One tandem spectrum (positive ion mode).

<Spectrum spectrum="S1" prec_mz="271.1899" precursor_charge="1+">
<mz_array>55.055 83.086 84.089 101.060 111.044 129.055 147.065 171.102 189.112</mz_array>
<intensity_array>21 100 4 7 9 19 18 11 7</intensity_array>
<label>"C4H7+" "C6H11+" "" "C5H9O2+" "C6H7O2+" "C6H9O3+" "C6H11O4+" "C9H15O3+" "C9H17O4+ (loss of C6H10)"</label>
</Spectrum>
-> Likely 6-O-[(Z)-hex-3-enyl] 1-O-propyl hexanedioate, CCC=CCCOC(=O)CCCCC(=O)OCCC (C15H26O4, [M+H]+). Likely class: Fatty Acyls. Estimated probability 0.72. Elutes at 4.9 min.
Possible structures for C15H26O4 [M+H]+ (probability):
  72% 6-O-[(Z)-hex-3-enyl] 1-O-propyl hexanedioate, CCC=CCCOC(=O)CCCCC(=O)OCCC
  28% something else

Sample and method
Species: Homo sapiens
Mass spectrometer: Q Exactive
Preparation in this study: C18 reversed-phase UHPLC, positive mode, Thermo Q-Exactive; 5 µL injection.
This injection: method: C18 reversed-phase, positive mode, Q Exactive; time: 10:00
Study: SEED - - part 1 Jan 2018
